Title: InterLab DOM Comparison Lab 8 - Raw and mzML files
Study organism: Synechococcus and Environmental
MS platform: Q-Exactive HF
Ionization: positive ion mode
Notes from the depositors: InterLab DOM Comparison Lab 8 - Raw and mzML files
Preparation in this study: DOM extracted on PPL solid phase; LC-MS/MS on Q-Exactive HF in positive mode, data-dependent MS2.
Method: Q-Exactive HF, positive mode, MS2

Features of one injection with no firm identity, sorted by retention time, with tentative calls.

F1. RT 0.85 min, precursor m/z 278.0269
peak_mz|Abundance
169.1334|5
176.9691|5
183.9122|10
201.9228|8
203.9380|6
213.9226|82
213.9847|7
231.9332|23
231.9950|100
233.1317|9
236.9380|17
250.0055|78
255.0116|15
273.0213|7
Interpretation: Likely metal adduct ion. (p = 0.59)

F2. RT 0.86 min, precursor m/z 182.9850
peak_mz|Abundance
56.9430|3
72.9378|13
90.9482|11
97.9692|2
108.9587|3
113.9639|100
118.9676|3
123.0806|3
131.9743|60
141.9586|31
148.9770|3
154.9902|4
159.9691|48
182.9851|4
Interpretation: Likely inorganic or metal-containing ion. (p = 0.80)

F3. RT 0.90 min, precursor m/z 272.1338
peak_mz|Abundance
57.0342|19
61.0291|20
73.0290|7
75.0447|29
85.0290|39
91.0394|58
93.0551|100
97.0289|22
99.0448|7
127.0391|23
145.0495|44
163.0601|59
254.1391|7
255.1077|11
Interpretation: [M+NH4]+ of C9H18O8; a weak lead is 2-(alpha-galactosyl)glycerol, OCC(CO)OC1OC(CO)C(O)C(O)C1O or something close to it. Class: Glycerolipids. (p = 0.62).
Peaks:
m/z 57.0342 C3H5O+
m/z 61.0291 C2H5O2+
m/z 73.0290 C3H5O2+ loss of C6H17NO6
m/z 75.0447 C3H7O2+ loss of C6H15NO6
m/z 85.0290 C4H5O2+ loss of C5H17NO6
m/z 91.0394 C3H7O3+ loss of C6H15NO5
m/z 93.0551 C3H9O3+ loss of C6H13NO5
m/z 97.0289 C5H5O2+ loss of C4H17NO6
m/z 99.0448 C5H7O2+ loss of C4H15NO6
m/z 127.0391 C6H7O3+ loss of C3H15NO5
m/z 145.0495 C6H9O4+ loss of C3H13NO4
m/z 163.0601 C6H11O5+ loss of C3H11NO3
m/z 255.1077 C9H19O8+ loss of NH3
Ranked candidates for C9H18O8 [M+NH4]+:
2-(alpha-galactosyl)glycerol, OCC(CO)OC1OC(CO)C(O)C(O)C1O: 0.62
OCC(O)COC1OC(CO)C(O)C(O)C1O: 0.19
none of these: 0.19

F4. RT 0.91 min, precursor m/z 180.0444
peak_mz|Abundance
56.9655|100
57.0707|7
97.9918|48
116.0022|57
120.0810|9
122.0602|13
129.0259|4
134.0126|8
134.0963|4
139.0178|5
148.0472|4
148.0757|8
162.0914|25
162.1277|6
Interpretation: Likely calcium adduct ion: CaC6H10N3O+. (p = 0.77)

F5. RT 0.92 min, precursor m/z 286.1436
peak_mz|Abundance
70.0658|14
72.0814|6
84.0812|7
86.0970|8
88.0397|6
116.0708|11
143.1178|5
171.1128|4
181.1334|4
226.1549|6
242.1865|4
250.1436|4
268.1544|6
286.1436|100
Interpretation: Ion C17H20NO3+, likely [M+H]+ of C17H19NO3; structure open. (p = 0.78).
Peaks:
m/z 70.0658 C4H8N+
m/z 72.0814 C4H10N+
m/z 84.0812 C5H10N+
m/z 86.0970 C5H12N+
m/z 88.0397 C3H6NO2+ loss of C14H14O
m/z 116.0708 C5H10NO2+ loss of C12H10O
m/z 286.1436 C17H20NO3+ (precursor)
Ranked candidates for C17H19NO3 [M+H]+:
hydromorphone, CN1CCC23c4c5ccc(O)c4OC2C(=O)CCC3C1C5: 0.21
none of these: 0.79

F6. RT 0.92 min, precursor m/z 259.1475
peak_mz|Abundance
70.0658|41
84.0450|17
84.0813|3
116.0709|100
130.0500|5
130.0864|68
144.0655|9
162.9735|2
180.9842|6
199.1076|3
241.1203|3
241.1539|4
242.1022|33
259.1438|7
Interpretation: Low-mass fragments fit 130.0864 C6H12NO2+, 116.0709 C5H10NO2+, 84.0450 C4H6NO+. Possible markers: 84.0450 (glutamate or glutamine fragment).

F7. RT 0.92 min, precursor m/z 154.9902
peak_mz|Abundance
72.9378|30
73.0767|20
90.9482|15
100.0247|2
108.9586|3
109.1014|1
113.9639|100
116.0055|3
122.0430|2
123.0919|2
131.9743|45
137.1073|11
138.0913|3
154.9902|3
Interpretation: Likely inorganic or metal-containing ion. (p = 0.80)

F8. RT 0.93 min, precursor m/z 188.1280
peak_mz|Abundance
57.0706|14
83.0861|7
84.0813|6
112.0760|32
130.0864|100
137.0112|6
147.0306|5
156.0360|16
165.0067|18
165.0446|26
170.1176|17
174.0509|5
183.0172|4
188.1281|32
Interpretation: Ion C9H18NO3+, likely [M+H]+ of C9H17NO3; structure open. (p = 0.84).
Peaks:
m/z 57.0706 C4H9+ loss of C5H9NO3
m/z 83.0861 C6H11+ loss of C3H7NO3
m/z 84.0813 C5H10N+ loss of C4H8O3
m/z 112.0760 C6H10NO+ loss of C3H8O2
m/z 130.0864 C6H12NO2+ loss of C3H6O
m/z 170.1176 C9H16NO2+ loss of H2O
m/z 188.1281 C9H18NO3+ (precursor)

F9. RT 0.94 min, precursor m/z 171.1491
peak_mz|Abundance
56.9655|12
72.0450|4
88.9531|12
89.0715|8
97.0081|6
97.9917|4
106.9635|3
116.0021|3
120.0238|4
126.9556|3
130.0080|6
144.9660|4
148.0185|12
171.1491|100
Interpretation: Best ion formula, uncertain: C9H19N2O+.

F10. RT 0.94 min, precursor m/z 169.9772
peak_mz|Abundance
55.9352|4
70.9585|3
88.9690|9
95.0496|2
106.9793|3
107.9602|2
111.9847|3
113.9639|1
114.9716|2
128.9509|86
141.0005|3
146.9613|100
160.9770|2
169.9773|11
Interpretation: Likely inorganic or metal-containing ion. (p = 0.80)

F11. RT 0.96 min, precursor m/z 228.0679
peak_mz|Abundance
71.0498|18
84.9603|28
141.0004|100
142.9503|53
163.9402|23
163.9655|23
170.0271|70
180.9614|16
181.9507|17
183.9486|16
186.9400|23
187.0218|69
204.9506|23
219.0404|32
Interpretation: Best ion formula, uncertain: C10H14NO3S+. The call may need more than this one scan. Some main peaks are unassigned, so the spectrum may be mixed.

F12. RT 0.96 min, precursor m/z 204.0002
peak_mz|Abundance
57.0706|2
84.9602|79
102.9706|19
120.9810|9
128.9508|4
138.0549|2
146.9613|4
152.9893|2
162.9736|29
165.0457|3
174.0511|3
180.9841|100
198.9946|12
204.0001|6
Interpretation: Likely inorganic or metal-containing ion. (p = 0.80)

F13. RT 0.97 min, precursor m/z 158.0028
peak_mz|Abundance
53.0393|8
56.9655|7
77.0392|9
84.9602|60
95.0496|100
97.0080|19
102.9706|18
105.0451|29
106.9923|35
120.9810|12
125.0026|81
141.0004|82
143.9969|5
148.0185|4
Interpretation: Low-mass fragments fit 77.0392 C6H5+.

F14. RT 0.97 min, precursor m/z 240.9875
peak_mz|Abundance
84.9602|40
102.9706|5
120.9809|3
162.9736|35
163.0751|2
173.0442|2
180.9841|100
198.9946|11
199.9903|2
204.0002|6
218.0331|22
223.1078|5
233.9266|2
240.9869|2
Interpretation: Likely inorganic or metal-containing ion. (p = 0.80)

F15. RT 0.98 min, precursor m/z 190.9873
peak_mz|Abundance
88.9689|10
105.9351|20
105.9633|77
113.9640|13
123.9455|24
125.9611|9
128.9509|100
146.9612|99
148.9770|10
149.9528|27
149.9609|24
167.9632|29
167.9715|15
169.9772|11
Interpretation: Likely inorganic or metal-containing ion. (p = 0.80)

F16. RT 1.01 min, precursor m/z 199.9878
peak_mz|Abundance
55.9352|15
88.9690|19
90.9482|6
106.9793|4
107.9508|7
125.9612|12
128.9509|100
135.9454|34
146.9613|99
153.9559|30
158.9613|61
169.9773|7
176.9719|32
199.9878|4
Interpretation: Likely inorganic or metal-containing ion. (p = 0.80)

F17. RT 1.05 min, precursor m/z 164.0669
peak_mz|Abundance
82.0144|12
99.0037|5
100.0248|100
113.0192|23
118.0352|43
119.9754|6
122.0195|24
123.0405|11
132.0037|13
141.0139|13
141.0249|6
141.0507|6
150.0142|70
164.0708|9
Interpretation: Likely magnesium adduct ion: MgC6H10N3O+. (p = 0.65)

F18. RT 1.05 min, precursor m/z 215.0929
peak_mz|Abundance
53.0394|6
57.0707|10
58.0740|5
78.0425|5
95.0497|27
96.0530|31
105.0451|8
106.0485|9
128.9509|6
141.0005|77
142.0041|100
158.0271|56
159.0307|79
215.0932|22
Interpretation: Mass differences fit C4H8 to 159.0307. Low-mass fragments fit 105.0451 C6H5N2+, 95.0497 C6H7O+.

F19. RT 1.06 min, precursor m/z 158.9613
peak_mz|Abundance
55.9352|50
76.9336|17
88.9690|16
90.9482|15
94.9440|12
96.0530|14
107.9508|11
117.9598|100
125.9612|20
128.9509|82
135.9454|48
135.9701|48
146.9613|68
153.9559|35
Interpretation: Likely inorganic or metal-containing ion. (p = 0.80)

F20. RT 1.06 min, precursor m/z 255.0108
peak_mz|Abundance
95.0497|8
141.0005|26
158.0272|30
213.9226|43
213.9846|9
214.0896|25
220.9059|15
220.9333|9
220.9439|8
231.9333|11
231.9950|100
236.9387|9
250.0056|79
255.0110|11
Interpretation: Likely iron adduct ion: FeC10H14NOCl+. (p = 0.70)

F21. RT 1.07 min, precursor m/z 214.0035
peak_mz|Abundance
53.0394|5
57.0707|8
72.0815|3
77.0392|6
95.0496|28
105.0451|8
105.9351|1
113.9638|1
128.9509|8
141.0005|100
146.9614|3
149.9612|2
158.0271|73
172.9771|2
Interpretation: Low-mass fragments fit 105.0451 C6H5N2+.

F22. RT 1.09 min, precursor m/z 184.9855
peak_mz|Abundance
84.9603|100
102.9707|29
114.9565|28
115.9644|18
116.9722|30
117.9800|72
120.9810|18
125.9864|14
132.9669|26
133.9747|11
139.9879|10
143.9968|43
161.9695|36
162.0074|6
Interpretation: Likely inorganic or metal-containing ion. (p = 0.80)

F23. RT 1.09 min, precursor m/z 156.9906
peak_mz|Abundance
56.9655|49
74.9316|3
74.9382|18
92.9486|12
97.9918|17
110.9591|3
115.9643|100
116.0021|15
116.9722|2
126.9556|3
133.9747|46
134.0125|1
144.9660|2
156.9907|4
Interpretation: Likely inorganic or metal-containing ion. (p = 0.80)

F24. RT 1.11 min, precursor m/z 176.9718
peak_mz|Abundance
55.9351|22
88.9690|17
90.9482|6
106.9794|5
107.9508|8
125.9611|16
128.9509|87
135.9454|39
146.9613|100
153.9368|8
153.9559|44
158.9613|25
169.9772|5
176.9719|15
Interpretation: Likely inorganic or metal-containing ion. (p = 0.80)

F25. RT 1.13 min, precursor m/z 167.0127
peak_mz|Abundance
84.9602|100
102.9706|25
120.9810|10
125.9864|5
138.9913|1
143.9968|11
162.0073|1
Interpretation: Likely inorganic or metal-containing ion. (p = 0.80)

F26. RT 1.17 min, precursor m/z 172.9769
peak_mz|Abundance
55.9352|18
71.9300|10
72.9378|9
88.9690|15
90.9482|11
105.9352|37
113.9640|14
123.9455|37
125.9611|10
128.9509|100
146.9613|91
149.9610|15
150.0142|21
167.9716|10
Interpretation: Likely inorganic or metal-containing ion. (p = 0.80)

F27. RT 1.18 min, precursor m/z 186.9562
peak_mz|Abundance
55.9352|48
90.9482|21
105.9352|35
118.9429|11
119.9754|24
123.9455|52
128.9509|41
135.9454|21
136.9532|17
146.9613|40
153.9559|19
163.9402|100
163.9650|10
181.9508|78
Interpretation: Likely inorganic or metal-containing ion. (p = 0.80)

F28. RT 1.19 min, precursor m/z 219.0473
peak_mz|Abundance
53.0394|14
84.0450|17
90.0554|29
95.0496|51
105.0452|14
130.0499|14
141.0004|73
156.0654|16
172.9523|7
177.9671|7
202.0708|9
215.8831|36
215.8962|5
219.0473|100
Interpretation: Diphenylsulfone, O=S(=O)(c1ccccc1)c1ccccc1 or a close isomer (C12H10O2S, [M+H]+).

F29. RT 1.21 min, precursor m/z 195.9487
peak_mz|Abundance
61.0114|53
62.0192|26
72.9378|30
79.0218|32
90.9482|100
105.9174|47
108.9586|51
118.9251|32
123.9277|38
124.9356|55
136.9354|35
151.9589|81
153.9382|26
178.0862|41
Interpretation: Likely inorganic or metal-containing ion. (p = 0.80)
